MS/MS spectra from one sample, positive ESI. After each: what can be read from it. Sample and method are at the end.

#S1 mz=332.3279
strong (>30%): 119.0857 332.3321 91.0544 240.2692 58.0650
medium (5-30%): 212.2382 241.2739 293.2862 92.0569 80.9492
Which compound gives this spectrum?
Tentative composition C23H42N+. Estimated probability 0.79. Elutes at 25.0 min.
Chance of each structure for C23H42N [M]+: dodecyl-[(4-ethylphenyl)methyl]-dimethylazanium, CCCCCCCCCCCC[N+](C)(C)Cc1ccc(CC)cc1, p=27%; Benzyl-dimethyl-tetradecylammonium, CCCCCCCCCCCCCC[N+](C)(C)Cc1ccccc1, p=8%; dodecyl-dimethyl-(1-phenylpropan-2-yl)azanium, CCCCCCCCCCCC[N+](C)(C)C(C)Cc1ccccc1, p=6%; something else, p=59%
Peak assignments: 332.3321: C23H42N+ precursor; 240.2692: C16H34N+ (C7H8 lost); 212.2382: C14H30N+ (C9H12 lost); 119.0857: C9H11+; 91.0544: C7H7+; 58.0650: C3H8N+

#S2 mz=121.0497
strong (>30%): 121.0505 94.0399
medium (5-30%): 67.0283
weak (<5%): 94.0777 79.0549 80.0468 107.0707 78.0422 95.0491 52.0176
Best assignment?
Tentatively Purine, c1ncc2nc[nH]c2n1 (C5H4N4, [M+H]+). Estimated probability 0.68. Elutes at 25.1 min.
Chance of each structure for C5H4N4 [M+H]+: Purine, c1ncc2nc[nH]c2n1, p=68%; 2,4,7,8-tetrazabicyclo[4.2.1]nona-1(8),2,4,6(9)-tetraene, C1=NC=Nc2cc1[nH]n2, p=3%; something else, p=29%
Peak assignments: 121.0505: C5H5N4+ precursor; 94.0399: C4H4N3+ (HCN lost); 67.0283: C3H3N2+ (C2H2N2 lost)

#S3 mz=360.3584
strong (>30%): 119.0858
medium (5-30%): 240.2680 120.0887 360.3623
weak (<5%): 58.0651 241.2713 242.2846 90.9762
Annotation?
Tentatively (4-ethylphenyl)methyl-dimethyl-tetradecylazanium, CCCCCCCCCCCCCC[N+](C)(C)Cc1ccc(CC)cc1 or a related isomer (C25H46N, [M]+). Class: Benzene and substituted derivatives. Estimated probability 0.61. Elutes at 25.1 min.
Chance of each structure for C25H46N [M]+: (4-ethylphenyl)methyl-dimethyl-tetradecylazanium, CCCCCCCCCCCCCC[N+](C)(C)Cc1ccc(CC)cc1, p=61%; something else, p=39%
Peak assignments: 360.3623: C25H46N+ precursor; 240.2680: C16H34N+ (C9H12 lost); 119.0858: C9H11+

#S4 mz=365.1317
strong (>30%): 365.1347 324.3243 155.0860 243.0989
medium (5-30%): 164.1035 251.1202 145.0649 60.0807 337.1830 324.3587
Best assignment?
Small ions: 155.0860 C12H11+, 60.0807 C3H10N+. Elutes at 25.2 min.

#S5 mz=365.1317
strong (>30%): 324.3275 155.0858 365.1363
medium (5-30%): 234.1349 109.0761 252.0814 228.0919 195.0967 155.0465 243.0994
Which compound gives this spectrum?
Tentative composition C20H22NaO5+. This scan alone may not settle the call. Elutes at 25.2 min.

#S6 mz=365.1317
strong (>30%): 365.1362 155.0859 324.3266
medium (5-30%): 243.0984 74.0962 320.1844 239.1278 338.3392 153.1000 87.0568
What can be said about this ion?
Tentative composition C20H22NaO5+. This scan alone may not settle the call. Elutes at 25.3 min.

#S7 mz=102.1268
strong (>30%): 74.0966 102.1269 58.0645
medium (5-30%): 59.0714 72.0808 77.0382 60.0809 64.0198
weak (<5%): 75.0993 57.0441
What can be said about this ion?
Tentatively Triethylamine, CCN(CC)CC (C6H15N, [M+H]+). Class: Organonitrogen compounds. Estimated probability 0.63. Elutes at 25.3 min.
Chance of each structure for C6H15N [M+H]+: Triethylamine, CCN(CC)CC, p=63%; something else, p=37%
Peak assignments: 102.1269: C6H16N+ precursor; 74.0966: C4H12N+ (C2H4 lost); 72.0808: C4H10N+ (C2H6 lost); 60.0809: C3H10N+ (C3H6 lost); 58.0645: C3H8N+ (C3H8 lost)

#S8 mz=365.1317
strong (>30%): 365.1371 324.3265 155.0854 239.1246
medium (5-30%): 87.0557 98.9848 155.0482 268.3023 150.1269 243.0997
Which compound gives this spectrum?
Small ions: 155.0854 C12H11+, 87.0557 C3H7N2O+. Elutes at 25.3 min.

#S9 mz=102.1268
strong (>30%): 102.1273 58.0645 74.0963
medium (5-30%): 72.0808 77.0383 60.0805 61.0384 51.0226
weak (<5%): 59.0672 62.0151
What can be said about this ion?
Tentatively Triethylamine, CCN(CC)CC (C6H15N, [M+H]+). Class: Organonitrogen compounds. Estimated probability 0.63. Elutes at 25.3 min.
Chance of each structure for C6H15N [M+H]+: Triethylamine, CCN(CC)CC, p=63%; something else, p=37%
Peak assignments: 102.1273: C6H16N+ precursor; 74.0963: C4H12N+ (C2H4 lost); 72.0808: C4H10N+ (C2H6 lost); 60.0805: C3H10N+ (C3H6 lost); 58.0645: C3H8N+ (C3H8 lost)

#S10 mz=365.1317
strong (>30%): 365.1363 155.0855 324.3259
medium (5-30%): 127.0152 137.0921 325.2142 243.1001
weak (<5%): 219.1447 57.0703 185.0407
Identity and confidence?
Tentative composition C20H22NaO5+. This scan alone may not settle the call. Estimated probability 0.73. Elutes at 25.3 min.
Peak assignments: 365.1363: C20H22NaO5+ precursor; 243.1001: C13H16NaO3+ (C7H6O2 lost); 155.0855: C12H11+; 127.0152: C7H4NaO+; 57.0703: C4H9+

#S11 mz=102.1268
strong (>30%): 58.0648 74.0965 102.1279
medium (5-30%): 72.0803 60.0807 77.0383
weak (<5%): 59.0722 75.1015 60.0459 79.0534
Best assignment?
Tentatively Triethylamine, CCN(CC)CC (C6H15N, [M+H]+). Class: Organonitrogen compounds. Estimated probability 0.63. Elutes at 25.3 min.
Chance of each structure for C6H15N [M+H]+: Triethylamine, CCN(CC)CC, p=63%; something else, p=37%
Peak assignments: 102.1279: C6H16N+ precursor; 74.0965: C4H12N+ (C2H4 lost); 72.0803: C4H10N+ (C2H6 lost); 60.0807: C3H10N+ (C3H6 lost); 58.0648: C3H8N+ (C3H8 lost)

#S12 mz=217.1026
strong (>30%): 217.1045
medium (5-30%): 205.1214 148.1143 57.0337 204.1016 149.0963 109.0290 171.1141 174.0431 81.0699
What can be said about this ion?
Small ions: 57.0337 C3H5O+. Elutes at 25.4 min.

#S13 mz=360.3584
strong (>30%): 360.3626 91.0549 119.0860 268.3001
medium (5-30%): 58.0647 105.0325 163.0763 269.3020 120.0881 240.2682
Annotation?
Likely Cetalkonium, CCCCCCCCCCCCCCCC[N+](C)(C)Cc1ccccc1 or a close isomer (C25H46N, [M]+). Class: Benzene and substituted derivatives. Estimated probability 0.89. Elutes at 25.4 min.
Chance of each structure for C25H46N [M]+: Cetalkonium, CCCCCCCCCCCCCCCC[N+](C)(C)Cc1ccccc1, p=89%; something else, p=11%
Peak assignments: 360.3626: C25H46N+ precursor; 268.3001: C18H38N+ (C7H8 lost); 240.2682: C16H34N+ (C9H12 lost); 119.0860: C9H11+; 91.0549: C7H7+; 58.0647: C3H8N+

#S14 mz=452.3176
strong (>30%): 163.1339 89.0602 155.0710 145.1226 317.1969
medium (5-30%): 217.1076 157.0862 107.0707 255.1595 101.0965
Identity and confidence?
Likely Bis[2-(2-butoxyethoxy)ethyl] hexandioate, CCCCOCCOCCOC(=O)CCCCC(=O)OCCOCCOCCCC (C22H42O8, [M+NH4]+). Estimated probability 0.71. Elutes at 25.4 min.
Chance of each structure for C22H42O8 [M+NH4]+: Bis[2-(2-butoxyethoxy)ethyl] hexandioate, CCCCOCCOCCOC(=O)CCCCC(=O)OCCOCCOCCCC, p=71%; bis[2-(2-butoxyethoxy)ethyl] 2-propylpropanedioate, CCCCOCCOCCOC(=O)C(CCC)C(=O)OCCOCCOCCCC, p=3%; something else, p=26%
Peak assignments: 217.1076: C10H17O5+; 163.1339: C8H19O3+ (*OCCOCCOCCCC); 157.0862: C8H13O3+; 155.0710: C8H11O3+; 145.1226: C8H17O2+ (*CCOCCOCCCC); 107.0707: C4H11O3+; 101.0965: C6H13O+ (*CCOCCCC); 89.0602: C4H9O2+

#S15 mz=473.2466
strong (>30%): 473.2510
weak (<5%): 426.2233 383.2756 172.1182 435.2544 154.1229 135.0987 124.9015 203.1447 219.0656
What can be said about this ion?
Tentative composition C22H42KO8+. This ion alone may not settle the call. Elutes at 25.4 min.

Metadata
Source: Streptomyces sp.
Strain: CBMAI 2043
Material: mycelium
Title: Endophytic Streptomyces sp. CBMAI 2043
Keywords: Streptomyces, endophytic, Citrus
Accession: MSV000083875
